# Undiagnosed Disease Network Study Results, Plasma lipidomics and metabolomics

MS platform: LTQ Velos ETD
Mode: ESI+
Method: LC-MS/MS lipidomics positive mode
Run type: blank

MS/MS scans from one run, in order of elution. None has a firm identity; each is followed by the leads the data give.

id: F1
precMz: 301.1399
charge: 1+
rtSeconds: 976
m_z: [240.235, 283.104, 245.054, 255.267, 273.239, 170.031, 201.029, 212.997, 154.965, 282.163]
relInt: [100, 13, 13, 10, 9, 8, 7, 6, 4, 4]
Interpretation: Ion formula C16H22NaO4+; adduct and structure open. Another ion of the same compound would help confirm this.

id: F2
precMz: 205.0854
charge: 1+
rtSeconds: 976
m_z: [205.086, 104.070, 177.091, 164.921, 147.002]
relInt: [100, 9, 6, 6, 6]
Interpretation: Best ion formula, uncertain: C12H13O3+. This scan alone may not settle the call.

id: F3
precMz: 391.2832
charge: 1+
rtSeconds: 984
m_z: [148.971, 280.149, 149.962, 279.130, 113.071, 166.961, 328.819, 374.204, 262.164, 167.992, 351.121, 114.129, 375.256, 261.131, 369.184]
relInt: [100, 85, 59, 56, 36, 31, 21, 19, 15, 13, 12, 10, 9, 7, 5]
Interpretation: Best ion formula, uncertain: C24H39O4+. This scan alone may not settle the call. Much of the strong signal is not assigned to this ion.

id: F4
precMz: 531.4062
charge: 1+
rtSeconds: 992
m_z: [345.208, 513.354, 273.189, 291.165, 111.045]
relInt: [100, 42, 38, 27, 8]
annotation: ["C18H33O4S+", null, "C15H29O2S+", null, "C6H7O2+"]
Interpretation: Best ion formula, uncertain: C30H59O5S+. This scan alone may not settle the call. Estimated probability 0.73.
Possible structures for C30H58O5S [M+H]+ (probability): Didodecyl 3,3'-sulphinylbispropionate, CCCCCCCCCCCCOC(=O)CC[S+]([O-])CCC(=O)OCCCCCCCCCCCC, p=29%; other, p=71%

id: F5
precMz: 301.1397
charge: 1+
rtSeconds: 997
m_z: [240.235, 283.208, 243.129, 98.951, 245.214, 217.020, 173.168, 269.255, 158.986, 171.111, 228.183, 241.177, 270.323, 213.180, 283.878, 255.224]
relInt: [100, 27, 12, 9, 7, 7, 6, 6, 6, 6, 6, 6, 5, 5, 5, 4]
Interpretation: Best ion formula, uncertain: C16H22NaO4+. This scan alone may not settle the call.

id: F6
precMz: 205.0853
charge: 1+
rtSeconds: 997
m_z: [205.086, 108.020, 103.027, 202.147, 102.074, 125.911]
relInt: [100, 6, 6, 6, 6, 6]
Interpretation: Best ion formula, uncertain: C12H13O3+. This scan alone may not settle the call.

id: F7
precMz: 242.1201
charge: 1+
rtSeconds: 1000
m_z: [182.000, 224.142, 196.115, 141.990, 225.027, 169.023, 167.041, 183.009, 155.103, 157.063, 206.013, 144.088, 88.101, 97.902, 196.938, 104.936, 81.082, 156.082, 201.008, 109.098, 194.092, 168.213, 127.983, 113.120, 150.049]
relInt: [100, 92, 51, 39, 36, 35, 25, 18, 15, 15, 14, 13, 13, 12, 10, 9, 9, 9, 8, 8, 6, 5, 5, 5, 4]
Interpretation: Losses from the precursor: CH2O2 to 196.115. Small ions: 156.082 C11H10N+. Formula: undetermined. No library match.

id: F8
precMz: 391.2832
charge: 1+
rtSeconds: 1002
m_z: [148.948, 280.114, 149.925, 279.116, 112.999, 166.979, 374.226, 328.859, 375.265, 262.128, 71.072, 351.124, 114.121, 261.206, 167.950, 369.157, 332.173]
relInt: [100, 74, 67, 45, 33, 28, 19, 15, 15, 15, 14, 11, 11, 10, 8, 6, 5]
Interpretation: Best ion formula, uncertain: C24H39O4+. This scan alone may not settle the call. Much of the strong signal is not assigned to this ion.

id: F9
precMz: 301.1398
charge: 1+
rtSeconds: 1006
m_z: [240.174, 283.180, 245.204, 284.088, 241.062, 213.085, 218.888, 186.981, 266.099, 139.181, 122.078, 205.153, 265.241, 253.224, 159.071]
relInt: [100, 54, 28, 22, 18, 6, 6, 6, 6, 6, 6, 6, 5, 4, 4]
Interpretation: Ion formula C16H22NaO4+; adduct and structure open. Another ion of the same compound would help confirm this.

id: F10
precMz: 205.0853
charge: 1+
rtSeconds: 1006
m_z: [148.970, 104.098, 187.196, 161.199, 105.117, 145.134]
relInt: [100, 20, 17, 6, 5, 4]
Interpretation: Best ion formula, uncertain: C12H13O3+. This scan alone may not settle the call. Much of the strong signal is not assigned to this ion.

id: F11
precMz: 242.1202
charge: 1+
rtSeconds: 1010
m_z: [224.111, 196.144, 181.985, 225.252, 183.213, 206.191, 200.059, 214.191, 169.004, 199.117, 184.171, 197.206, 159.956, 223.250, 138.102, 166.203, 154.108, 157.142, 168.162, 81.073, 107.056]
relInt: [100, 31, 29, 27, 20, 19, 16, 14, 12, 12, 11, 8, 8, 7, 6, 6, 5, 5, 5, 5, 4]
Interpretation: Best ion formula, uncertain: C12H20NO2S+.

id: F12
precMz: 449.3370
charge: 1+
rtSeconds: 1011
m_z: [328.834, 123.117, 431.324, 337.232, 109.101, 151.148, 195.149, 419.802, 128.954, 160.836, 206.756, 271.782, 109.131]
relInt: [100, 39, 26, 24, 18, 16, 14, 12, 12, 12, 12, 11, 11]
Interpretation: Best ion formula, uncertain: C26H45N2O4+. This scan alone may not settle the call.

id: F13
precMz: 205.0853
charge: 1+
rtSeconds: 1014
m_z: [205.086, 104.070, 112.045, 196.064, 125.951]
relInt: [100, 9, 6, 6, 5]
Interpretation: Best ion formula, uncertain: C12H13O3+. This scan alone may not settle the call.

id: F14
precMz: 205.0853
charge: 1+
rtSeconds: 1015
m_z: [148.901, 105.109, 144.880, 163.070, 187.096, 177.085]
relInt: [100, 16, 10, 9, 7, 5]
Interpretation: Best ion formula, uncertain: C12H13O3+. This scan alone may not settle the call. Much of the strong signal is not assigned to this ion.

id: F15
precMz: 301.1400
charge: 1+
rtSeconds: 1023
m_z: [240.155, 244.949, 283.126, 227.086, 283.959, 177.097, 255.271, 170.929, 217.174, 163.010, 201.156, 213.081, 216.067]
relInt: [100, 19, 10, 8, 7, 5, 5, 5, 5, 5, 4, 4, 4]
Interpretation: Ion formula C16H22NaO4+; adduct and structure open. Another ion of the same compound would help confirm this.

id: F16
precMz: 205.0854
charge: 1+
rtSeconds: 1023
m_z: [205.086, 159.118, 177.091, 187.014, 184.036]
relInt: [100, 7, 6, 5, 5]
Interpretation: Best ion formula, uncertain: C12H13O3+.
